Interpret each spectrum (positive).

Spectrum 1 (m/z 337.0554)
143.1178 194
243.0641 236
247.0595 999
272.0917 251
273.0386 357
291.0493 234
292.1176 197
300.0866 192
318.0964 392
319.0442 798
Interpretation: Tentative composition C15H13O9+. Confidence 0.84. Elutes at 166 s.
Annotated peaks: m/z 247.0595 C13H11O5+ loss of C2H2O4 | m/z 273.0386 C14H9O6+ loss of CH2O2 + H2O | m/z 291.0493 C14H11O7+ loss of CH2O2 | m/z 319.0442 C15H11O8+ loss of H2O

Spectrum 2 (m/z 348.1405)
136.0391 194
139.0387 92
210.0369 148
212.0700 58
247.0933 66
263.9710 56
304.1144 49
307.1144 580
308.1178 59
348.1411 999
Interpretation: Candidate ion formulas, none certain: C11H27NO9P+ (72% of fragment height). The first would be C11H26NO9P as [M+H]+. Assuming C11H27NO9P+: peaks explained: 307.1144 C9H24O9P+, 304.1144 C9H23NO8P+, 247.0933 C7H20O7P+, 139.0387 C7H7O3+, 136.0391 C7H6NO2+. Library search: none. Elutes at 190 s.

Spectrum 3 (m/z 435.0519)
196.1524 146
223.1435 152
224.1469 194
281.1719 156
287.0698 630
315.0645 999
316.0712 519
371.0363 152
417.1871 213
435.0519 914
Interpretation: Mass differences fit CH2O2 + H2O to 371.0363. Candidate ion formulas, none certain: C15H19N2O9S2+ (73% of fragment height). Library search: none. Elutes at 201 s.

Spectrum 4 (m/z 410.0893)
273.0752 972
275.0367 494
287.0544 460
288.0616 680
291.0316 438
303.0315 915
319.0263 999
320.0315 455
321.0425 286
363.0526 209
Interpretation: Mass differences fit C3H9NO2 to 319.0263. No confident formula. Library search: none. Elutes at 206 s.

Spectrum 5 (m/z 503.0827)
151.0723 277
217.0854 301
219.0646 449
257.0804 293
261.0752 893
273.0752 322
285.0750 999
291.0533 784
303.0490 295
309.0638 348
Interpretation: Candidate ion formulas, none certain: C20H23O13S+ (92% of fragment height). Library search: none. Elutes at 215 s.

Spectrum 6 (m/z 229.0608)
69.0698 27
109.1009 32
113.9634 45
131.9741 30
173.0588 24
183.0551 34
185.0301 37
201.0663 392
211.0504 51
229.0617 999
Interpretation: Tentative composition C12H9N2O3+. This spectrum alone may not be enough to confirm it. Confidence 0.70. Elutes at 218 s.
Annotated peaks: m/z 173.0588 C11H9O2+ loss of CN2O | m/z 183.0551 C11H7N2O+ loss of CH2O2 | m/z 201.0663 C11H9N2O2+ loss of CO | m/z 211.0504 C12H7N2O2+ loss of H2O | m/z 229.0617 C12H9N2O3+ (precursor)

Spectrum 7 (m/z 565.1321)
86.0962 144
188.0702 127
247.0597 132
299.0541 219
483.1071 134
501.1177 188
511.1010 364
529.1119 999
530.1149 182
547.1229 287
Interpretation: Mass differences fit H2O to 547.1229, 2 H2O to 529.1119, 3 H2O to 511.1010, CH2O2 + H2O to 501.1177. Low-mass fragments fit 86.0962 C5H12N+. No confident formula. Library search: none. Elutes at 237 s.

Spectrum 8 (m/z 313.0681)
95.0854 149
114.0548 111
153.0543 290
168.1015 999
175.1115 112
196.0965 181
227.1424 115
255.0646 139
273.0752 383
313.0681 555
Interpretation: Composition C15H14NaO6+; not identified further. Another ion of the same compound would help confirm this. Elutes at 250 s.

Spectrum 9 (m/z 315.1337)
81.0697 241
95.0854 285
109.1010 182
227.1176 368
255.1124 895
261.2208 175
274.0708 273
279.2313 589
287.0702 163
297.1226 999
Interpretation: Mass differences fit H2O to 297.1226, C2H4O2 to 255.1124. Low-mass fragments fit 109.1010 C8H13+, 95.0854 C7H11+, 81.0697 C6H9+. No confident formula. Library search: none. Elutes at 274 s.

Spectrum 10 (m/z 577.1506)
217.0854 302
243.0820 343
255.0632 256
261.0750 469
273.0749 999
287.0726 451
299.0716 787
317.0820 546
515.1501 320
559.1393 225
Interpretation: Mass differences fit H2O to 559.1393. No confident formula. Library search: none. Elutes at 274 s.

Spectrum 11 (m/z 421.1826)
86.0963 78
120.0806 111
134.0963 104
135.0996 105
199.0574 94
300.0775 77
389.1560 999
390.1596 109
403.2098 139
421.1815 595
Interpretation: Mass differences fit CH4O to 389.1560. Low-mass fragments fit 134.0963 C9H12N+, 120.0806 C8H10N+, 86.0963 C5H12N+. No confident formula. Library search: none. Elutes at 277 s.

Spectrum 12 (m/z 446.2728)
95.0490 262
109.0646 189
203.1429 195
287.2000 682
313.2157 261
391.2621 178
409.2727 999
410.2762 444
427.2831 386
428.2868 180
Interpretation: Low-mass fragments fit 109.0646 C7H9O+, 95.0490 C6H7O+. No confident formula. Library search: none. Elutes at 279 s.

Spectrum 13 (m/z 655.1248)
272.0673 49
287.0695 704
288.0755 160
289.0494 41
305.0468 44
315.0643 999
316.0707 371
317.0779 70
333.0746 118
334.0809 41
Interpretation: Candidate ion formulas, none certain: C29H28NaO16+ (98% of fragment height). The first would be C29H28O16 as [M+Na]+. Assuming C29H28NaO16+: assigned ions: 333.0746 C20H13O5+, 317.0779 C18H14NaO4+, 315.0643 C20H11O4+, 305.0468 C9H14NaO10+, 287.0695 C19H11O3+. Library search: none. Elutes at 285 s.

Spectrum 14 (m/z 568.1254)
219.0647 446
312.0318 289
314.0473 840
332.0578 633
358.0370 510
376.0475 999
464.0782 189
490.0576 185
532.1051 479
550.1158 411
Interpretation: Mass differences fit H2O to 550.1158, 2 H2O to 532.1051. Candidate ion formulas, none certain: C22H27NNaO15+ (97% of fragment height); C28H26NO10S+ (97% of fragment height). The first would be C22H27NO15 as [M+Na]+. Assuming C22H27NNaO15+: fragments: 550.1158 C22H25NNaO14+, 464.0782 C18H19NNaO12+, 376.0475 C11H15NNaO12+, 358.0370 C11H13NNaO11+, 332.0578 C10H15NNaO10+, 314.0473 C10H13NNaO9+, 312.0318 C10H11NNaO9+, 219.0647 C12H11O4+. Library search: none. Elutes at 286 s.

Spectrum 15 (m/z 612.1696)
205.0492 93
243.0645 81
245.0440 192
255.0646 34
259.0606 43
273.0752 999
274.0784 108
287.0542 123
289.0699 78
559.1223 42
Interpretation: Ion C30H30NO13+, likely [M+NH4]+ of C30H26O13; structure open. Confidence 0.80. Elutes at 291 s.
Annotated peaks: m/z 205.0492 C11H9O4+ | m/z 243.0645 C14H11O4+ | m/z 245.0440 C13H9O5+ | m/z 273.0752 C15H13O5+ | m/z 287.0542 C15H11O6+ | m/z 289.0699 C15H13O6+ | m/z 559.1223 C30H23O11+ loss of 2 H2O + NH3

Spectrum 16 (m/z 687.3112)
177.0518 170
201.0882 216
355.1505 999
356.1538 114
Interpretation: Candidate ion formulas, none certain: C38H48NaO10+ (95% of fragment height). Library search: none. Elutes at 292 s.

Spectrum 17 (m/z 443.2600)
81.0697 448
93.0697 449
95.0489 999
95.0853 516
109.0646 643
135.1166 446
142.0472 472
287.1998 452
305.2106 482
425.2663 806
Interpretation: Low-mass fragments fit 135.1166 C10H15+, 109.0646 C7H9O+, 95.0853 C7H11+, 95.0489 C6H7O+, 93.0697 C7H9+, 81.0697 C6H9+. No confident formula. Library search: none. Elutes at 302 s.

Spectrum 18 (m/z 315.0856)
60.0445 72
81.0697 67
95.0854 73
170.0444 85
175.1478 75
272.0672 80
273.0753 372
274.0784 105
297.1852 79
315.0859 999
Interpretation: Ion C17H15O6+, likely [M+H]+ of C17H14O6; structure open. Elutes at 322 s.

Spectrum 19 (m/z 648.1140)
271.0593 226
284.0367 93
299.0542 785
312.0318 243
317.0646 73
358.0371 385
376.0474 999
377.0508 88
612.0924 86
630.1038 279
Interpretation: Mass differences fit H2O to 630.1038. Candidate ion formulas, none certain: C23H26N3O19+ (97% of fragment height). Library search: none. Elutes at 330 s.

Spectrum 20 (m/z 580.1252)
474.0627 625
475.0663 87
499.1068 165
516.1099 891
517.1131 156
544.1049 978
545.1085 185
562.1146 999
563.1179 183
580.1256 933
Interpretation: Mass differences fit H2O to 562.1146, 2 H2O to 544.1049, CH2O2 + H2O to 516.1099. No confident formula. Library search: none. Elutes at 330 s.

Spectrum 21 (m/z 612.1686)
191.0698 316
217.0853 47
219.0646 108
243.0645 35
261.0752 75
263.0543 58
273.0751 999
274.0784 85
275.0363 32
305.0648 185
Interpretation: No confident formula. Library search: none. Elutes at 332 s.

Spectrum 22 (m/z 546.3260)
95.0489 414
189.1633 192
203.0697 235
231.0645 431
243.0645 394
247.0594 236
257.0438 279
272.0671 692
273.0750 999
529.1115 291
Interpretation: Low-mass fragments fit 95.0489 C6H7O+. No confident formula. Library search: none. Elutes at 336 s.

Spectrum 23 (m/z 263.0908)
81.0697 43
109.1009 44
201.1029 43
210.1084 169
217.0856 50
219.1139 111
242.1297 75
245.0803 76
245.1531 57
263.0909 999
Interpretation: Tentative composition C14H15O5+. Elutes at 354 s.

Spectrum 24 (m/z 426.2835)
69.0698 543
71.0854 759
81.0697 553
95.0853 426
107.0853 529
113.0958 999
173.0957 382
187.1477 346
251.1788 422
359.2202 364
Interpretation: Ion C23H40NO6+, likely [M+NH4]+ of C23H36O6; structure open. A better scan would help confirm this. Confidence 0.82. Elutes at 385 s.
Annotated peaks: m/z 69.0698 C5H9+ | m/z 71.0854 C5H11+ | m/z 81.0697 C6H9+ | m/z 95.0853 C7H11+ | m/z 107.0853 C8H11+ | m/z 113.0958 C7H13O+ | m/z 173.0957 C12H13O+ | m/z 187.1477 C14H19+ | m/z 359.2202 C22H31O4+ loss of CH9NO2

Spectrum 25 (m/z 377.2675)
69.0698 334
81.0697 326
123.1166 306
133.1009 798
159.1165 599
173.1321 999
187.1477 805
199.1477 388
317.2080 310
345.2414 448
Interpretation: Ion C23H37O4+, likely [M+H]+ of C23H36O4; structure open. Confidence 0.72. Elutes at 387 s.
Annotated peaks: m/z 69.0698 C5H9+ | m/z 81.0697 C6H9+ | m/z 123.1166 C9H15+ | m/z 133.1009 C10H13+ | m/z 159.1165 C12H15+ | m/z 173.1321 C13H17+ | m/z 187.1477 C14H19+ | m/z 199.1477 C15H19+ | m/z 345.2414 C22H33O3+ loss of CH4O

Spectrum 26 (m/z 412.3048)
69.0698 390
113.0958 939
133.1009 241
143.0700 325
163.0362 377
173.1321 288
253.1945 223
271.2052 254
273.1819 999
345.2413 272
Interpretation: Composition C23H42NO5+; not identified further. Confidence 0.98. Elutes at 391 s.
Annotated peaks: m/z 69.0698 C5H9+ | m/z 113.0958 C7H13O+ | m/z 133.1009 C10H13+ | m/z 143.0700 C7H11O3+ | m/z 173.1321 C13H17+ | m/z 345.2413 C22H33O3+ loss of CH9NO2

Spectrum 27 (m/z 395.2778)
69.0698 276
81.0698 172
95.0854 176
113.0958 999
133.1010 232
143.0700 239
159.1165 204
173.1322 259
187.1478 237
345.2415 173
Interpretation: Tentative composition C23H39O5+. Confidence 0.63. Elutes at 391 s.
Annotated peaks: m/z 69.0698 C5H9+ | m/z 81.0698 C6H9+ | m/z 95.0854 C7H11+ | m/z 113.0958 C7H13O+ | m/z 133.1010 C10H13+ | m/z 143.0700 C7H11O3+ | m/z 159.1165 C12H15+ | m/z 173.1322 C13H17+ | m/z 187.1478 C14H19+ | m/z 345.2415 C22H33O3+ loss of CH6O2

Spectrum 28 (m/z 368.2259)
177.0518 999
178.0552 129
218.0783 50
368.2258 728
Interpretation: Tentative composition C22H32NaO3+. The selected precursor is its M+1 isotope peak. Confidence 0.65. Elutes at 426 s.

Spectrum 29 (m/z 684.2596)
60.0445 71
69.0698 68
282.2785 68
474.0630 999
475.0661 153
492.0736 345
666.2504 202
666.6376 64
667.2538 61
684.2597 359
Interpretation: Mass differences fit H2O to 666.2504. Low-mass fragments fit 69.0698 C5H9+, 60.0445 C2H6NO+. Candidate ion formulas, none certain: C33H43NNaO13+ (80% of fragment height). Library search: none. Elutes at 506 s.

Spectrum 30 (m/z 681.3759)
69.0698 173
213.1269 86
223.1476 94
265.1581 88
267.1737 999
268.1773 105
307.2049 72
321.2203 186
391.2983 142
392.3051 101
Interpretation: Low-mass fragments fit 69.0698 C5H9+. No confident formula. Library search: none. Elutes at 512 s.

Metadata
Sample origin: Alternaria
MS platform: Q Exactive
This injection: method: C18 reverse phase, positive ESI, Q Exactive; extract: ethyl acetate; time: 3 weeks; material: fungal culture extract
Project: Chemical and Genetic Fungal Diversity
Repository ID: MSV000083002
